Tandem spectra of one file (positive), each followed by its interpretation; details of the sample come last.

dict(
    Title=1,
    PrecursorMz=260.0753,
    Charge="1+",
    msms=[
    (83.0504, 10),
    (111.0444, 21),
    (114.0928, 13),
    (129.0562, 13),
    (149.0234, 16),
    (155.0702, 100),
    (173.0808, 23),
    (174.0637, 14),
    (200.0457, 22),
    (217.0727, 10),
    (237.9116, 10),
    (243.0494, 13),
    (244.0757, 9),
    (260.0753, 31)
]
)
Likely formula C9H11N5O3 ([M+Na]+, ion C9H11N5NaO3+). This scan alone may not settle the call. Confidence 0.71. Retention time: 1.6 min.
Peaks:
- 260.0753 precursor
- 243.0494 C9H8N4NaO3+
- 200.0457 C8H7N3NaO2+
- 129.0562 C6H9O3+
- 111.0444 C6H7O2+
- 83.0504 C5H7O+

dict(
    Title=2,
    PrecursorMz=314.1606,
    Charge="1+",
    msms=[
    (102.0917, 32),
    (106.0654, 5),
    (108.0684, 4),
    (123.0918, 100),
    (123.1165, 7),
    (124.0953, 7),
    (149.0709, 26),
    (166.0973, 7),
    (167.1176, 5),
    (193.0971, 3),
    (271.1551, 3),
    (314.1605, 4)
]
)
Formula: undetermined. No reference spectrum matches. Retention time: 1.7 min.

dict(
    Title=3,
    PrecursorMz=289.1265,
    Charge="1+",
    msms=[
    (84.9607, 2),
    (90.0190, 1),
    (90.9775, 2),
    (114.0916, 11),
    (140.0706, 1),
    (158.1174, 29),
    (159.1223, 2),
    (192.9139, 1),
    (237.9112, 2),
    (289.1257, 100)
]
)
Tentative composition C11H22NaO7+. This ion alone may not settle the call. Retention time: 1.7 min.

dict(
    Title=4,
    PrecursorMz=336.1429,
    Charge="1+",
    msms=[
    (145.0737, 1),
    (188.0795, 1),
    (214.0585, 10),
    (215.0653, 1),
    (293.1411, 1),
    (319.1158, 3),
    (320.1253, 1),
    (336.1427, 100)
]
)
Likely formula C16H19N5O2 ([M+Na]+, ion C16H19N5NaO2+). Confidence 0.82. Retention time: 1.7 min.
Peaks:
- 336.1427 precursor
- 319.1158 C16H16N4NaO2+
- 293.1411 C15H18N4NaO+
- 214.0585 C9H9N3NaO2+
- 188.0795 C8H11N3NaO+

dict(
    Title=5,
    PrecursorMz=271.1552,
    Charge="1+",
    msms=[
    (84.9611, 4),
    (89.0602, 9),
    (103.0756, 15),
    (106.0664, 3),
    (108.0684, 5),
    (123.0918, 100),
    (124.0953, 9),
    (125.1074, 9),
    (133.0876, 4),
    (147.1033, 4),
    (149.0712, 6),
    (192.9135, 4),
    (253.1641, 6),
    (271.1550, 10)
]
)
Likely formula C15H18N4O ([M+H]+, ion C15H19N4O+). Class: Benzene and substituted derivatives. Confidence 0.85. Retention time: 1.7 min.
Candidates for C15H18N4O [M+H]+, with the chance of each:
- 0.32 1,3-bis(5-amino-2-methylphenyl)urea, Cc1ccc(N)cc1NC(=O)Nc1cc(N)ccc1C
- 0.12 1,3-bis(3-amino-4-methylphenyl)urea, Cc1ccc(NC(=O)Nc2ccc(C)c(N)c2)cc1N
- 0.56 other
Peaks:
- 271.1550 precursor
- 149.0712 C8H9N2O+
- 125.1074 C7H13N2+
- 123.0918 C7H11N2+

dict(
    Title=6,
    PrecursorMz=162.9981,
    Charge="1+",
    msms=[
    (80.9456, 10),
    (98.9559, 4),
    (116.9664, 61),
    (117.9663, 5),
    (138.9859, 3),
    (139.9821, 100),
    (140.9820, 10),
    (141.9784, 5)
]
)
Likely inorganic or metal-containing ion. Confidence 0.80. Retention time: 1.7 min.

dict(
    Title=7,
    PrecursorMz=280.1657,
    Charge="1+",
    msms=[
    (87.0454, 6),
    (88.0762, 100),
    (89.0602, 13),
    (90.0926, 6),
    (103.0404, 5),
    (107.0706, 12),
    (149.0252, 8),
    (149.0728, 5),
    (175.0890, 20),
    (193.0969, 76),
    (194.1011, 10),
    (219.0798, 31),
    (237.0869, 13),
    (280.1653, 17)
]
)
Tentative composition C14H22N3O3+. Confidence 0.52. Retention time: 1.7 min.
Peaks:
- 280.1653 precursor
- 193.0969 C10H13N2O2+
- 175.0890 C10H11N2O+
- 149.0728 C8H9N2O+
- 149.0252 C8H5O3+
- 107.0706 C4H11O3+
- 103.0404 C4H7O3+
- 90.0926 C4H12NO+
- 88.0762 C4H10NO+
- 87.0454 C4H7O2+

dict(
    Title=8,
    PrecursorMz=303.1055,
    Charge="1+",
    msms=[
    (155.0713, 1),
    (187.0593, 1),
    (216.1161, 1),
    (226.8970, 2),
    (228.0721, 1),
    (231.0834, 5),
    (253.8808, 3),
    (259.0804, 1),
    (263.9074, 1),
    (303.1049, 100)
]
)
Tentative composition C11H20NaO8+. Confidence 0.55. Retention time: 1.7 min.
Peaks:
- 303.1049 precursor
- 231.0834 C8H16NaO6+

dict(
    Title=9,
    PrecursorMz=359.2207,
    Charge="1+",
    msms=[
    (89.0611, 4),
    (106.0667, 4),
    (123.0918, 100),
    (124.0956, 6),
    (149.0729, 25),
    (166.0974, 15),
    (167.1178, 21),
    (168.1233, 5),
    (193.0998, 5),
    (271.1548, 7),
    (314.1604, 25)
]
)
Tentative composition C18H27N6O2+. Confidence 0.65. Retention time: 1.7 min.
Peaks:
- 314.1604 C16H20N5O2+
- 271.1548 C15H19N4O+
- 167.1178 C9H15N2O+
- 166.0974 C8H12N3O+
- 149.0729 C8H9N2O+
- 123.0918 C7H11N2+

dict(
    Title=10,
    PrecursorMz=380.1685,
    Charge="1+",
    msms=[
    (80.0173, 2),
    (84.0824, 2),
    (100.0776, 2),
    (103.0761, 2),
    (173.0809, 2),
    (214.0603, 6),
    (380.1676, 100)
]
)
Likely formula C18H23N5O3 ([M+Na]+, ion C18H23N5NaO3+). This ion alone may not settle the call. Confidence 0.81. Retention time: 1.7 min.
Peaks:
- 380.1676 precursor
- 103.0761 C5H11O2+
- 100.0776 C5H10NO+
- 84.0824 C5H10N+

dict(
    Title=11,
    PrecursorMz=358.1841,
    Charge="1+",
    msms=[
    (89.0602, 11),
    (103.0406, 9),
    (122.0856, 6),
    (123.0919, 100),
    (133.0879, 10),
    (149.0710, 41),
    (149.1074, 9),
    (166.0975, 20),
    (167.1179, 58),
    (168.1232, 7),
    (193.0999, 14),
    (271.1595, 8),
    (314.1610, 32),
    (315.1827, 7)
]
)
Likely formula C18H23N5O3 ([M+H]+, ion C18H24N5O3+). Confidence 0.86. Retention time: 1.7 min.
Peaks:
- 315.1827 C17H23N4O2+
- 314.1610 C16H20N5O2+
- 193.0999 C15H13+
- 167.1179 C9H15N2O+
- 166.0975 C8H12N3O+
- 149.1074 C9H13N2+
- 149.0710 C8H9N2O+
- 123.0919 C7H11N2+
- 103.0406 C4H7O3+

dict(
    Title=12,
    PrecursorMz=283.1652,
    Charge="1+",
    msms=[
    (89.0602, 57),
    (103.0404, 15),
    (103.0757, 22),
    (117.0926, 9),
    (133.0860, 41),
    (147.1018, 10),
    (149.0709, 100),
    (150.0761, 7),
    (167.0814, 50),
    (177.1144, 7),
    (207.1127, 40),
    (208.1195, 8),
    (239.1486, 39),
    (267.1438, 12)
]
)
Tentative composition C14H23N2O4+. Confidence 0.53. Retention time: 1.8 min.
Peaks:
- 207.1127 C11H15N2O2+
- 167.0814 C8H11N2O2+
- 149.0709 C8H9N2O+
- 147.1018 C7H15O3+
- 117.0926 C6H13O2+
- 103.0757 C5H11O2+
- 103.0404 C4H7O3+

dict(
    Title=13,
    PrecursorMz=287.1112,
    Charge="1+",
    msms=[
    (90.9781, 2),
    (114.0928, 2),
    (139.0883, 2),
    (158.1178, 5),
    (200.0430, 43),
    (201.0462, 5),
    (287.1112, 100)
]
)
Likely formula C12H16N4O3 ([M+Na]+, ion C12H16N4NaO3+). This ion alone may not settle the call. Confidence 0.80. Retention time: 1.8 min.
Peaks:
- 287.1112 precursor
- 200.0430 C8H7N3NaO2+
- 139.0883 C7H11N2O+
- 114.0928 C6H12NO+
- 90.9781 C3NaO2+

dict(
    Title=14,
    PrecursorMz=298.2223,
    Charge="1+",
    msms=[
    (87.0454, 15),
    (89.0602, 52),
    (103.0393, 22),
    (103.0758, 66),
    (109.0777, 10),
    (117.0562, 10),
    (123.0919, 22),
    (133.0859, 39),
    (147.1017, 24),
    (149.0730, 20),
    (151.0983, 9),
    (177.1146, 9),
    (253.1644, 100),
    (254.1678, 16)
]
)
Tentative composition C13H32NO6+. Confidence 0.57. Retention time: 1.8 min.
Peaks:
- 253.1644 C11H25O6+
- 151.0983 C6H15O4+
- 147.1017 C7H15O3+
- 117.0562 C5H9O3+
- 103.0758 C5H11O2+
- 103.0393 C4H7O3+
- 89.0602 C4H9O2+
- 87.0454 C4H7O2+

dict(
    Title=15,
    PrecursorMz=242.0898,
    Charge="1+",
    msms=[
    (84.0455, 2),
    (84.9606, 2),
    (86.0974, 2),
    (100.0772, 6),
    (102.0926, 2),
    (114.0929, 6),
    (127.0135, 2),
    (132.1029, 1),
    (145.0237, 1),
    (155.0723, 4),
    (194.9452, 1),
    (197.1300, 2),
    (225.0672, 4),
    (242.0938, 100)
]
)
Candidate ion formulas, none certain: C13H12N3O2+ (score 0.53, explains 50%). Top candidate: [M+H]+ of C13H11N3O2. Under C13H12N3O2+: peaks explained: 225.0672 C13H9N2O2+, 84.0455 C4H6NO+. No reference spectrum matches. Retention time: 1.8 min.

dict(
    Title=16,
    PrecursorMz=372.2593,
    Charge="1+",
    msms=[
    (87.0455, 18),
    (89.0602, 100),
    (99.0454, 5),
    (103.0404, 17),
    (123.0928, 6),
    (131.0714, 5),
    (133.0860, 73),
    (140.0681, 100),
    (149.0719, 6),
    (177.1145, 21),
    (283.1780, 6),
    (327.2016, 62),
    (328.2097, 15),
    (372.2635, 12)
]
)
Ion formula C16H38NO8+; adduct and structure open. This scan alone may not settle the call. Confidence 0.91. Retention time: 1.8 min.
Peaks:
- 372.2635 precursor
- 327.2016 C14H31O8+
- 131.0714 C6H11O3+
- 103.0404 C4H7O3+
- 99.0454 C5H7O2+
- 89.0602 C4H9O2+
- 87.0455 C4H7O2+

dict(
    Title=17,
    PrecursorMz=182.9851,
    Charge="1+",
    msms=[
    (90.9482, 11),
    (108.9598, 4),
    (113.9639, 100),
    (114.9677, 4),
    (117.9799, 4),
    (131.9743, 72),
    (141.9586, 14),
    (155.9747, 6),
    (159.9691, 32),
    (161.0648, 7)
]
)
Likely inorganic or metal-containing ion. Confidence 0.80. Retention time: 1.9 min.

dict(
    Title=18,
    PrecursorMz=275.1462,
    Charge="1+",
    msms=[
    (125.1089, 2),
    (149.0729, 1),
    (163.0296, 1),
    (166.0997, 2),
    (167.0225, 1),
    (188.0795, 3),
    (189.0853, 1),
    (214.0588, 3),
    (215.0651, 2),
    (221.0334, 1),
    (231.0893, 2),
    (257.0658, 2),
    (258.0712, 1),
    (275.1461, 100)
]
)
Ion formula C11H24NaO6+; adduct and structure open. This ion alone may not settle the call. Retention time: 1.9 min.

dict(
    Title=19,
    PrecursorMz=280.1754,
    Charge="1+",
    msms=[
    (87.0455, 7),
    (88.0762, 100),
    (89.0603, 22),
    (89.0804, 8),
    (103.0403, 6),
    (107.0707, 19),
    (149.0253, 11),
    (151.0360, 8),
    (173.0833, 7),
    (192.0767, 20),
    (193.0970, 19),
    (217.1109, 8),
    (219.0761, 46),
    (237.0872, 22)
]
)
Tentative composition C12H26NO6+. Confidence 0.75. Retention time: 1.9 min.
Peaks:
- 107.0707 C4H11O3+
- 103.0403 C4H7O3+
- 89.0603 C4H9O2+
- 87.0455 C4H7O2+

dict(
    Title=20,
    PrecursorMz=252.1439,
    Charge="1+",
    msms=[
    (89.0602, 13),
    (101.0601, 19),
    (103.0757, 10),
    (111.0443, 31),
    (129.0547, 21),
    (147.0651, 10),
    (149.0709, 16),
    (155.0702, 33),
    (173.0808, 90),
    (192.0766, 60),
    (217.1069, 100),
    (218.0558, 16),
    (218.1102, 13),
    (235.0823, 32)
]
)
[M+NH4]+ of C10H18O6; a weak lead is 6-[2-(2-hydroxyethoxy)ethoxy]-6-oxohexanoic acid, O=C(O)CCCCC(=O)OCCOCCO or something close to it. Confidence 0.52. Retention time: 1.9 min.
Candidates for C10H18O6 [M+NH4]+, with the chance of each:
- 0.41 6-[2-(2-hydroxyethoxy)ethoxy]-6-oxohexanoic acid, O=C(O)CCCCC(=O)OCCOCCO
- 0.22 bis(2-hydroxyethyl) hexanedioate, O=C(CCCCC(=O)OCCO)OCCO
- 0.04 bis(2-hydroxyethyl) 3-methylpentanedioate, CC(CC(=O)OCCO)CC(=O)OCCO
- 0.33 other
Peaks:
- 217.1069 C10H17O5+
- 147.0651 C6H11O4+
- 129.0547 C6H9O3+
- 111.0443 C6H7O2+
- 103.0757 C5H11O2+
- 101.0601 C5H9O2+
- 89.0602 C4H9O2+

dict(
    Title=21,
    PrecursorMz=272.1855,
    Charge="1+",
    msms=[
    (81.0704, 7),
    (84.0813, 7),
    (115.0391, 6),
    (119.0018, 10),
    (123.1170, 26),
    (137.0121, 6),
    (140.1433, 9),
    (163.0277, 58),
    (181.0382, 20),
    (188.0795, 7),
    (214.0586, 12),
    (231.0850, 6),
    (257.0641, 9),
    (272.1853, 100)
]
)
Tentative composition C14H26NO4+. This scan alone may not settle the call. Retention time: 1.9 min.

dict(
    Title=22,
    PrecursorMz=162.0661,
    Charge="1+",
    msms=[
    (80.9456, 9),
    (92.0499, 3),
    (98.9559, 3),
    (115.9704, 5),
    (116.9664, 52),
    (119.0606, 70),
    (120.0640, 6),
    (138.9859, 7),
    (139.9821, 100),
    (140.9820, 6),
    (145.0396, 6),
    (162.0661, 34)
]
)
Likely formula C8H7N3O ([M+H]+, ion C8H8N3O+). Some main peaks are unassigned, so the spectrum may be mixed. Retention time: 1.9 min.

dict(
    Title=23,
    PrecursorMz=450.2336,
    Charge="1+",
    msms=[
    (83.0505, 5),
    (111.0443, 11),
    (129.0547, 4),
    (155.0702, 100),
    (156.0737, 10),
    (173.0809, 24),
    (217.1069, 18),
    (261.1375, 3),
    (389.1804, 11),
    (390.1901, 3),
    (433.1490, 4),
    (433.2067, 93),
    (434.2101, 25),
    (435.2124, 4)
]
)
[M+NH4]+ of C20H32O10, probably 1,4,7,14,17,20-hexaoxacyclohexacosane-8,13,21,26-tetrone, O=C1CCCCC(=O)OCCOCCOC(=O)CCCCC(=O)OCCOCCO1. Confidence 0.74. Retention time: 1.9 min.
Candidates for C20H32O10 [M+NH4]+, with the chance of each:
- 0.74 1,4,7,14,17,20-hexaoxacyclohexacosane-8,13,21,26-tetrone, O=C1CCCCC(=O)OCCOCCOC(=O)CCCCC(=O)OCCOCCO1
- 0.26 other
Peaks:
- 433.2067 C20H33O10+
- 389.1804 C18H29O9+
- 217.1069 C10H17O5+
- 129.0547 C6H9O3+
- 111.0443 C6H7O2+
- 83.0505 C5H7O+

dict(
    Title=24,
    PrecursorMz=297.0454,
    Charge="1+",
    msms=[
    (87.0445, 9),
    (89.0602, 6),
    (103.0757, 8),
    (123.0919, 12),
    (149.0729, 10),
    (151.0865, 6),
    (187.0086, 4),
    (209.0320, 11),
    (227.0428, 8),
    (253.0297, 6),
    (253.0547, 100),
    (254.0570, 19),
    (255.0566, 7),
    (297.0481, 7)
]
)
Precursor loses CO2 to 253.0547. Low-mass fragments fit 89.0602 C4H9O2+, 87.0445 C4H7O2+. Candidate ion formulas, none certain: C12H14N2O3PS+ (score 0.16, explains 81%). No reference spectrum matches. Retention time: 1.9 min.

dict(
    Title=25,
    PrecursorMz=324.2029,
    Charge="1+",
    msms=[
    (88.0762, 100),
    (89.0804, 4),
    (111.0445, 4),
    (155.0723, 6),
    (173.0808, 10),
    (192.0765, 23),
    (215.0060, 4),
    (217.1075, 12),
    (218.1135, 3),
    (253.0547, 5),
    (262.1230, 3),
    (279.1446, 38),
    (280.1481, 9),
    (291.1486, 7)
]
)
Precursor loses C2H7N to 279.1446. Low-mass fragments fit 88.0762 C4H10NO+. Candidate ion formulas, none certain: C14H30NO7+ (score 0.26, explains 65%). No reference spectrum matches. Retention time: 1.9 min.

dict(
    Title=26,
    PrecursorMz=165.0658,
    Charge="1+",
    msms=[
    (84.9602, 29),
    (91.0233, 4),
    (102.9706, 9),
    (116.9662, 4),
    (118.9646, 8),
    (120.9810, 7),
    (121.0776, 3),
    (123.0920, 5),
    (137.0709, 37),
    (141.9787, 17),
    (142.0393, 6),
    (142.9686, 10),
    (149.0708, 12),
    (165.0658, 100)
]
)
Tentative composition C8H9N2O2+. Retention time: 1.9 min.

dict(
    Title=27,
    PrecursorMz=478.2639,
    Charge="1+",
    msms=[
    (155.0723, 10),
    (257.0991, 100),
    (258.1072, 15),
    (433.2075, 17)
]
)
Precursor loses C2H7N to 433.2075. Candidate ion formulas, none certain: C26H40NO5S+ (score 0.19, explains 94%). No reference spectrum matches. Retention time: 1.9 min.

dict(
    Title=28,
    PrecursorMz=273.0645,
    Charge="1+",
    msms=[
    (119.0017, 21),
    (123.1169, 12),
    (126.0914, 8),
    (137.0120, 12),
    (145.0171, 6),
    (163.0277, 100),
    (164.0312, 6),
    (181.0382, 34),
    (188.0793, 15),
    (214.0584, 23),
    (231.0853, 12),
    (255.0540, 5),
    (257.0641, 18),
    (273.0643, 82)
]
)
Candidate ion formulas, none certain: C9H13N4O4S+ (score 0.11, explains 73%). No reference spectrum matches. Retention time: 1.9 min.

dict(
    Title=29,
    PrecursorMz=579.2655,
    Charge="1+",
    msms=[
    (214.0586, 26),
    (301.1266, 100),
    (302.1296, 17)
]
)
Likely formula C13H18N4O3 ([2M+Na]+, ion C26H36N8NaO6+). This ion alone may not settle the call. Confidence 0.76. Retention time: 1.9 min.

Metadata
Organism: Homo sapiens
Acquired on: Q Exactive
Preparation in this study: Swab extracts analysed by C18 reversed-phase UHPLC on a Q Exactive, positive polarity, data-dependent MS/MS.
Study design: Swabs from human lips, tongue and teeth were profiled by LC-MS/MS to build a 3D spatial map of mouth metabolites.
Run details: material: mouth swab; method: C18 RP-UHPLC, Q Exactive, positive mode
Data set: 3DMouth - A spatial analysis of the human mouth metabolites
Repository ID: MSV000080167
